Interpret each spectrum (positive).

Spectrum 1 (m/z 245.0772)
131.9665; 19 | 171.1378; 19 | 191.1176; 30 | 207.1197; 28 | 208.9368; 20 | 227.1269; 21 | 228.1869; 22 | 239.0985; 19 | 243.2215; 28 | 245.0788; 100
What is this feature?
Ion formula probably C12H14NaO4+. This ion alone may not settle the call. Much of the strong signal is not assigned to this ion. Retention time: 4.8 min.

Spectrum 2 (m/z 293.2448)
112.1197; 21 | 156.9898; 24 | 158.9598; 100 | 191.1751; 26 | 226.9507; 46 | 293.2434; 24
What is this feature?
Ion formula probably C17H34NaO2+. This ion alone may not settle the call. Much of the strong signal is not assigned to this ion. Retention time: 8.7 min.

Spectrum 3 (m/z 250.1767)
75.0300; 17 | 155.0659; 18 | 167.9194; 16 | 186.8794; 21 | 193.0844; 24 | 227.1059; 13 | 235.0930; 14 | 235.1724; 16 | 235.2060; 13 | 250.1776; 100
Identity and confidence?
Ion formula probably C13H25NNaO2+. This ion alone may not settle the call. Much of the strong signal is not assigned to this ion. Retention time: 4.6 min.

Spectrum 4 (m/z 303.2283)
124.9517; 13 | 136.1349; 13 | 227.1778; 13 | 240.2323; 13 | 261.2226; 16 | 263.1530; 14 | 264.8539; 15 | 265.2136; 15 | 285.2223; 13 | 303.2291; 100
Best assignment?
Ion formula probably C18H32NaO2+. This ion alone may not settle the call. Retention time: 7.5 min.

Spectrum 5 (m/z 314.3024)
100.0744; 8 "C5H10NO+" | 105.0346; 9 | 129.0764; 9 | 169.1102; 8 | 253.1758; 9 | 268.1122; 9 | 296.2941; 100 "C19H38NO+ (H2O lost)" | 296.7063; 11 | 297.2950; 26 | 314.3038; 56 "C19H40NO2+ (precursor)"
What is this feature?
Ion formula probably C19H40NO2+. A better scan would help confirm this. Retention time: 5.8 min.

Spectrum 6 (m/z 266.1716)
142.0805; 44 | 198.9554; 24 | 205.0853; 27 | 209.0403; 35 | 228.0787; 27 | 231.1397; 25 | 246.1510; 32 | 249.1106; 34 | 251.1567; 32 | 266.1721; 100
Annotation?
Composition C13H25NNaO3+; not identified further. This ion alone may not settle the call. Much of the strong signal is not assigned to this ion. Retention time: 4.2 min.

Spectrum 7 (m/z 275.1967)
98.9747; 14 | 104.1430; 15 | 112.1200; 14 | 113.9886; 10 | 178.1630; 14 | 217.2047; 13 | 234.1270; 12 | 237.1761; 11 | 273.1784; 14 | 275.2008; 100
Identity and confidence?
Ion formula probably C16H28NaO2+. This ion alone may not settle the call. Retention time: 6.9 min.

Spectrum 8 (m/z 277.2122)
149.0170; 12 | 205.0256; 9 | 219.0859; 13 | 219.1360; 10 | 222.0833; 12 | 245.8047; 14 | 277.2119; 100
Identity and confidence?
Ion formula probably C16H30NaO2+. This ion alone may not settle the call. Retention time: 8.0 min.

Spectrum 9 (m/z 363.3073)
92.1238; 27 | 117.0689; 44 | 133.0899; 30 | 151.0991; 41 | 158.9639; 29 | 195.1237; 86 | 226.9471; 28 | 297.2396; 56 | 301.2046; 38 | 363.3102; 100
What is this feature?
Ion formula probably C20H43O5+. A better scan would help confirm this. Much of the strong signal is not assigned to this ion. Retention time: 6.9 min.

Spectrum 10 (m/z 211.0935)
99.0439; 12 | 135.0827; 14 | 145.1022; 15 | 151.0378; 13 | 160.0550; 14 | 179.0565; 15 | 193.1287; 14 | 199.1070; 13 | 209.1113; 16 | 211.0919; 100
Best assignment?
Ion formula probably C9H16NaO4+. This ion alone may not settle the call. Much of the strong signal is not assigned to this ion. Retention time: 3.2 min.

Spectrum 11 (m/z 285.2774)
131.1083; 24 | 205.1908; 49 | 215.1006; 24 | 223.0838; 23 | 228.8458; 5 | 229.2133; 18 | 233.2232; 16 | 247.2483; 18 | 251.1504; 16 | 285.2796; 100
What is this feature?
Ion formula probably C18H37O2+. A better scan would help confirm this. Much of the strong signal is not assigned to this ion. Retention time: 8.4 min.

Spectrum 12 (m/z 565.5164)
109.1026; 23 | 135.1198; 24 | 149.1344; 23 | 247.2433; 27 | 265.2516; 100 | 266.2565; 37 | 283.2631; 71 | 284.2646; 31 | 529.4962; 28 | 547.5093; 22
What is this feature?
Composition C36H69O4+; not identified further. Much of the strong signal is not assigned to this ion. Retention time: 8.0 min.

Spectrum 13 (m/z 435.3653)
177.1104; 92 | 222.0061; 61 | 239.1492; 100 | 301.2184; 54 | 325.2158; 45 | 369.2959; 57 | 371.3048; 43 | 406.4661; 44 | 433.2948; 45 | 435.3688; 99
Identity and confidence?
Ion formula probably C24H51O6+. A better scan would help confirm this. Much of the strong signal is not assigned to this ion. Retention time: 7.6 min.

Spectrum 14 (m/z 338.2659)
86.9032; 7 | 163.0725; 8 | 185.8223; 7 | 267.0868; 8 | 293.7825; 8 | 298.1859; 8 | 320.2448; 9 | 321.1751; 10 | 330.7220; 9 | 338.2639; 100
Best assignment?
Ion formula probably C18H37NNaO3+. This ion alone may not settle the call. Retention time: 5.0 min.

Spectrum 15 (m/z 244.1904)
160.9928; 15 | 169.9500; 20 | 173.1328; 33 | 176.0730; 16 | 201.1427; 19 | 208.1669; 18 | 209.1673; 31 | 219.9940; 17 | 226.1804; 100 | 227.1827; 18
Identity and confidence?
Composition C13H26NO3+; not identified further. Much of the strong signal is not assigned to this ion. Retention time: 4.2 min.

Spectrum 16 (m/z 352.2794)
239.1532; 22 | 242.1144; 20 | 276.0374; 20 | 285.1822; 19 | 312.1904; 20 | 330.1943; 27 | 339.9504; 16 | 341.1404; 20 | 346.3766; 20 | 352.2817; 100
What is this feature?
Ion formula probably C19H39NNaO3+. This ion alone may not settle the call. Much of the strong signal is not assigned to this ion. Retention time: 5.2 min.

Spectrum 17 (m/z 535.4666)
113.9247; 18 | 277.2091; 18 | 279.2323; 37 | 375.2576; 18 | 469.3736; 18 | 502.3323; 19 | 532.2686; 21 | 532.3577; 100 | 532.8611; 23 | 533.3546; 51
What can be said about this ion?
Ion formula probably C32H64NaO4+. This ion alone may not settle the call. Much of the strong signal is not assigned to this ion. Retention time: 8.5 min.

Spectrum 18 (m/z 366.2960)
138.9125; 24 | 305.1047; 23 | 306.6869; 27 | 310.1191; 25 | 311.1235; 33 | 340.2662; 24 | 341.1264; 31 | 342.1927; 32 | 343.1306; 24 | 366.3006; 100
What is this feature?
Ion formula probably C20H41NNaO3+. This ion alone may not settle the call. Much of the strong signal is not assigned to this ion. Retention time: 5.5 min.

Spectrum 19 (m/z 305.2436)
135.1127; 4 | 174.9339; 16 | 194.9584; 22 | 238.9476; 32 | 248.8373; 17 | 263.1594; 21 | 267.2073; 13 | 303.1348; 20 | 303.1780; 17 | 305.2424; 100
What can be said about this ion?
Ion formula probably C18H34NaO2+. This ion alone may not settle the call. Retention time: 8.6 min.

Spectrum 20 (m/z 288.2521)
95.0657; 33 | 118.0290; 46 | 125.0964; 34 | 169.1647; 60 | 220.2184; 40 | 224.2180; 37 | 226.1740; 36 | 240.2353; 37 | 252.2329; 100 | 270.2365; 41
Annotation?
Ion formula probably C16H34NO3+. Much of the strong signal is not assigned to this ion. Retention time: 4.4 min.

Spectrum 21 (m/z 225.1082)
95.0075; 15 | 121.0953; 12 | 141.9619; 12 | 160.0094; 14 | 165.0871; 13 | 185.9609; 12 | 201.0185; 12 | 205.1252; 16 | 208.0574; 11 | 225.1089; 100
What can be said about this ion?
Ion formula probably C10H18NaO4+. This ion alone may not settle the call. Much of the strong signal is not assigned to this ion. Retention time: 4.1 min.

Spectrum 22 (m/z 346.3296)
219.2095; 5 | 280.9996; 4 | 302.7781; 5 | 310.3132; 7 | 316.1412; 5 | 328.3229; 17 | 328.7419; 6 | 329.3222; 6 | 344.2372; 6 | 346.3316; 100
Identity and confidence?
Ion formula probably C20H44NO3+. This ion alone may not settle the call. Retention time: 6.0 min.

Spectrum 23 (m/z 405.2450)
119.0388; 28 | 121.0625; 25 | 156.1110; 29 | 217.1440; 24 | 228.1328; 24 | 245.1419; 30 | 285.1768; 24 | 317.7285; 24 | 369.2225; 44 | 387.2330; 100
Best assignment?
Ion formula probably C21H35F2O5+. A better scan would help confirm this. Retention time: 4.4 min.

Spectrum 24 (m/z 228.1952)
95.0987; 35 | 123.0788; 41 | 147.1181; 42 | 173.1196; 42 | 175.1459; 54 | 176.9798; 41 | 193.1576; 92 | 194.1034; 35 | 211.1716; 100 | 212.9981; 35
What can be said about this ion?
Ion formula probably C13H26NO2+. Retention time: 4.6 min.

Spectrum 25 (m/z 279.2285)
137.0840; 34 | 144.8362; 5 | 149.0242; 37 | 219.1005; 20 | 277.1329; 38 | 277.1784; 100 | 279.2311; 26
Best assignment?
Composition C16H32NaO2+; not identified further. This ion alone may not settle the call. Much of the strong signal is not assigned to this ion. Retention time: 8.5 min.

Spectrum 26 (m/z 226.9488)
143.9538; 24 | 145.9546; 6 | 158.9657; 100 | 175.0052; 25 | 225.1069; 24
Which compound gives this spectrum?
Likely inorganic or metal-containing ion. Retention time: 8.6 min.

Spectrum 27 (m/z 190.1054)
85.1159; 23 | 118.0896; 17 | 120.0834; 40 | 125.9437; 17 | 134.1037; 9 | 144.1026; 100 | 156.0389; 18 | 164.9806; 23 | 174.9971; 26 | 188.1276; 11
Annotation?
Ion formula probably C8H16NO4+. A better scan would help confirm this. Much of the strong signal is not assigned to this ion. Retention time: 2.4 min.

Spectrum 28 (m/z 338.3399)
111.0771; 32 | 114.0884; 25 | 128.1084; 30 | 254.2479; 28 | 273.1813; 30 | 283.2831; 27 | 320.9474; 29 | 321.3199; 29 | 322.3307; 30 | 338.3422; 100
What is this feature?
Ion formula probably C22H44NO+. A better scan would help confirm this. Much of the strong signal is not assigned to this ion. Retention time: 8.5 min.

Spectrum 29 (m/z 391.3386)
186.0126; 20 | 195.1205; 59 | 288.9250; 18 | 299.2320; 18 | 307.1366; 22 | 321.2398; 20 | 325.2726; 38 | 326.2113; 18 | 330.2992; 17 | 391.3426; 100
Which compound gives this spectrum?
Ion formula probably C22H47O5+. A better scan would help confirm this. Much of the strong signal is not assigned to this ion. Retention time: 7.6 min.

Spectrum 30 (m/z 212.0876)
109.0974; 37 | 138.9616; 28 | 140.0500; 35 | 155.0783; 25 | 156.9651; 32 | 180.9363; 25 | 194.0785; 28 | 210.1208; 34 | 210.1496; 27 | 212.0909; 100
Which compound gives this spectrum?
Ion formula probably C8H15NNaO4+. This ion alone may not settle the call. Much of the strong signal is not assigned to this ion. Retention time: 2.4 min.

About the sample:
Species: Homo sapiens
Mass spectrometer: maXis
Preparation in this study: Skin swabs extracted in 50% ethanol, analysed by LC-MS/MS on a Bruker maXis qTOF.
Time: day 1
Material: facial skin swab
Title: 3D molecular analysis of skin surface Time Course -man-Face. MS/MS Data
